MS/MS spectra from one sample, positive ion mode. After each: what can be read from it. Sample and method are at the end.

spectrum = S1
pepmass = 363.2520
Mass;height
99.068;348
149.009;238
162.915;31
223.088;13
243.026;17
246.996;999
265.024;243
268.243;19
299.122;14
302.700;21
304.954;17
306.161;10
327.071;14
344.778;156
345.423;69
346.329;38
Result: Tentative composition C22H35O4+. A better scan would help confirm this. Some main peaks are unassigned, so the spectrum may be mixed. Elutes at 30 s.

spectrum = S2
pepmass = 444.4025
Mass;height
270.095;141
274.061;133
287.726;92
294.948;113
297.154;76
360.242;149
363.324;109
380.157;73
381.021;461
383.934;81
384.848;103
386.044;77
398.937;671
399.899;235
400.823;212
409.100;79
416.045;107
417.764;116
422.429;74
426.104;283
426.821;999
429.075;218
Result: Tentative composition C26H54NO4+. Some main peaks are unassigned, so the spectrum may be mixed. Elutes at 63 s.

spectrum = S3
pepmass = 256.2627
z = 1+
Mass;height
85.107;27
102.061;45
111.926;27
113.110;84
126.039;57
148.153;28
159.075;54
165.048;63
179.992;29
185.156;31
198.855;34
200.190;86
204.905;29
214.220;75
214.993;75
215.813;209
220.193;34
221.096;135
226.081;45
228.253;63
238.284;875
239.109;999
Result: Tentative composition C16H34NO+. A better scan would help confirm this. Some main peaks are unassigned, so the spectrum may be mixed. Elutes at 68 s.

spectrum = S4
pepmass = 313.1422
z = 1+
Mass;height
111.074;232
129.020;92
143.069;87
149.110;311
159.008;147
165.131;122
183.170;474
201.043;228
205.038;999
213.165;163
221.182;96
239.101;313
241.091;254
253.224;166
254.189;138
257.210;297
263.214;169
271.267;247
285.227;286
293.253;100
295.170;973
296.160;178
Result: Tentative composition C19H21O4+. A better scan would help confirm this. Some main peaks are unassigned, so the spectrum may be mixed. Elutes at 58 s.

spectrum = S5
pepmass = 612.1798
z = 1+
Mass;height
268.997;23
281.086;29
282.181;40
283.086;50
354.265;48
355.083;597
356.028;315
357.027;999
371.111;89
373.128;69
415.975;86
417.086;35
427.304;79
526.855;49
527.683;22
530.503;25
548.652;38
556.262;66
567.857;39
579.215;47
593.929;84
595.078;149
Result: Likely siloxane background ion. A better scan would help confirm this. Confidence 0.93. Elutes at 54 s.

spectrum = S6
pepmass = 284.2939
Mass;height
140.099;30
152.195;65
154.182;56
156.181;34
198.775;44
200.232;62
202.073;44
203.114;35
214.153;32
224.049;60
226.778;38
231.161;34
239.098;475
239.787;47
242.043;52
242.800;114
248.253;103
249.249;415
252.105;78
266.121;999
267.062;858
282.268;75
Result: Tentative composition C18H38NO+. Some main peaks are unassigned, so the spectrum may be mixed. Elutes at 67 s.

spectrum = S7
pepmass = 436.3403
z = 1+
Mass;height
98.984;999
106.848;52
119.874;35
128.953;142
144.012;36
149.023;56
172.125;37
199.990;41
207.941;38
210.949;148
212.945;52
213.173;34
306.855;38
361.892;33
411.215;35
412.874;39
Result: Tentative composition C26H46NO4+. A better scan would help confirm this. Some main peaks are unassigned, so the spectrum may be mixed. Elutes at 19 s.

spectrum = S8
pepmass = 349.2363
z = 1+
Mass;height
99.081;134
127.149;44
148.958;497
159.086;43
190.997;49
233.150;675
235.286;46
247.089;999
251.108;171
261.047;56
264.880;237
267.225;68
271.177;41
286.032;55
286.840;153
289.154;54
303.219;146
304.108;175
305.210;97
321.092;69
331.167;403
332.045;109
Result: Tentative composition C21H33O4+. A better scan would help confirm this. Some main peaks are unassigned, so the spectrum may be mixed. Elutes at 84 s.

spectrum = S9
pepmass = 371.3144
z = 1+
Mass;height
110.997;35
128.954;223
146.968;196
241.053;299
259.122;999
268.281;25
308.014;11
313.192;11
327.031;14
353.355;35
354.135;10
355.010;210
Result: Ion formula C22H43O4+; adduct and structure open. A better scan would help confirm this. Some main peaks are unassigned, so the spectrum may be mixed. Elutes at 34 s.

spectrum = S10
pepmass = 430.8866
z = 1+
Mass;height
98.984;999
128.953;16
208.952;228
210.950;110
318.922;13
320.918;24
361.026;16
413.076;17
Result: Likely inorganic or metal-containing ion. Confidence 0.80. Elutes at 68 s.

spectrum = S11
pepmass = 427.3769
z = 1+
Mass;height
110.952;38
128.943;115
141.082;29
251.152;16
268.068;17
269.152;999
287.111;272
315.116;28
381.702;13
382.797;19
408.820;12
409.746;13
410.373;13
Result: Tentative composition C26H51O4+. A better scan would help confirm this. Some main peaks are unassigned, so the spectrum may be mixed. Elutes at 28 s.

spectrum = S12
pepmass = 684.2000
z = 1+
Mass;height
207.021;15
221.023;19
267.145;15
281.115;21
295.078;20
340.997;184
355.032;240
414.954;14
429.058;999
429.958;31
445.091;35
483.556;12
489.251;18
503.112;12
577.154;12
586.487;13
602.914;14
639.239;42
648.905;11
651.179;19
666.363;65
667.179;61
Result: Likely siloxane background ion. A better scan would help confirm this. Confidence 0.93. Elutes at 48 s.

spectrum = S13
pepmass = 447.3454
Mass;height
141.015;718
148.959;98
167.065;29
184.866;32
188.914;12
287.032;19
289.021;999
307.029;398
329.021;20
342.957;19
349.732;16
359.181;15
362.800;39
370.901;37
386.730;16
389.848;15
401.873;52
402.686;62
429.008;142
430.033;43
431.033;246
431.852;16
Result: Tentative composition C28H47O4+. A better scan would help confirm this. Some main peaks are unassigned, so the spectrum may be mixed. Elutes at 76 s.

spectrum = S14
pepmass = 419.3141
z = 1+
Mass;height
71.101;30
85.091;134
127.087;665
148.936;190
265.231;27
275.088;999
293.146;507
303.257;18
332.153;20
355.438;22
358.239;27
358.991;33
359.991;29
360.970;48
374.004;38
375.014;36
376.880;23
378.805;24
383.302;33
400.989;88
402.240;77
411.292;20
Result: Tentative composition C26H43O4+. A better scan would help confirm this. Some main peaks are unassigned, so the spectrum may be mixed. Elutes at 38 s.

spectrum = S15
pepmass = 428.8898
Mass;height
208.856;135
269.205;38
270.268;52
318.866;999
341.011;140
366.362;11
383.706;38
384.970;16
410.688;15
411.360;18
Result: Ion formula C9H16Cl6O4P+; adduct and structure open. A better scan would help confirm this. Elutes at 81 s.

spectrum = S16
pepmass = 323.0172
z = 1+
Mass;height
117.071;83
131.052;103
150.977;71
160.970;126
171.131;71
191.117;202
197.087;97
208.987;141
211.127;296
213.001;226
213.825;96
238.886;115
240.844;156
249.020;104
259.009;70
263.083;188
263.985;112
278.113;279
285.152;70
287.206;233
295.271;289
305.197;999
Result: Likely inorganic or metal-containing ion. A better scan would help confirm this. Confidence 0.78. Elutes at 24 s.

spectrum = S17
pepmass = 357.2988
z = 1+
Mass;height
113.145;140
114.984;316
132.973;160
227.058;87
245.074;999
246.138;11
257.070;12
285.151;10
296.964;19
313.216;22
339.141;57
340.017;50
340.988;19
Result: Ion formula C21H41O4+; adduct and structure open. A better scan would help confirm this. Some main peaks are unassigned, so the spectrum may be mixed. Elutes at 78 s.

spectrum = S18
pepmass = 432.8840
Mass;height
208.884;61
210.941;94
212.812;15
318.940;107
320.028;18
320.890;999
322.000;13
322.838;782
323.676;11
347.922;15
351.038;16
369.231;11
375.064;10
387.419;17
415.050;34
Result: Likely inorganic or metal-containing ion. A better scan would help confirm this. Confidence 0.77. Elutes at 80 s.

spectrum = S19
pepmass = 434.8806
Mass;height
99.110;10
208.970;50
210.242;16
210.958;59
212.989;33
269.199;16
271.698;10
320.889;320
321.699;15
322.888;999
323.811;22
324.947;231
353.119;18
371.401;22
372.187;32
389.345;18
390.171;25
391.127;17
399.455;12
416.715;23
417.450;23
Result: Likely inorganic or metal-containing ion. Confidence 0.80. Elutes at 44 s.

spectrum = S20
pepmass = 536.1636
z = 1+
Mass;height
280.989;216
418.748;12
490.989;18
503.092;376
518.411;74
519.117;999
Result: Likely siloxane background ion. A better scan would help confirm this. Confidence 0.93. Elutes at 32 s.

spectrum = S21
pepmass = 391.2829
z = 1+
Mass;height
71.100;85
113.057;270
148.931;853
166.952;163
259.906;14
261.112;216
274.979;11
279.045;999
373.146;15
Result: Tentative composition C24H39O4+. A better scan would help confirm this. Some main peaks are unassigned, so the spectrum may be mixed. Elutes at 66 s.

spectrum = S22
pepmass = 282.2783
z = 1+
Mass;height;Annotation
95.085;99;C7H11+ (loss of C11H25NO)
97.101;148;C7H13+ (loss of C11H23NO)
100.076;63;C5H10NO+ (loss of C13H26)
109.101;84;C8H13+ (loss of C10H23NO)
111.080;62;C7H11O+ (loss of C11H25N)
111.117;100;C8H15+ (loss of C10H21NO)
114.091;120;C6H12NO+ (loss of C12H24)
121.101;77;C9H13+ (loss of C9H23NO)
123.117;58;C9H15+ (loss of C9H21NO)
125.096;60;C8H13O+ (loss of C10H23N)
128.107;94;C7H14NO+ (loss of C11H22)
135.117;130;C10H15+ (loss of C8H21NO)
139.111;48;C9H15O+ (loss of C9H21N)
142.122;70;C8H16NO+ (loss of C10H20)
149.132;120;C11H17+ (loss of C7H19NO)
156.138;50;C9H18NO+ (loss of C9H18)
163.148;76;
170.154;57;C10H20NO+ (loss of C8H16)
177.163;47;
247.241;368;C18H31+ (loss of H2O + NH3)
265.252;323;C18H33O+ (loss of NH3)
282.279;999;C18H36NO+ precursor
Result: A weak lead: FA 18:1 amide, C18H35NO, [M+H]+. Confidence 0.53. Elutes at 73 s.

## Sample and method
Organism: Mus musculus
Mass spectrometer: LTQ Orbitrap Velos
Time: 6 days
Extract: MPLEx chloroform/methanol, lipid phase
Method: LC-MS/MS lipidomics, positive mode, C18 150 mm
Strain: C57BL/6J
Material: brain cortex
Treatment: mock (PBS)
Study: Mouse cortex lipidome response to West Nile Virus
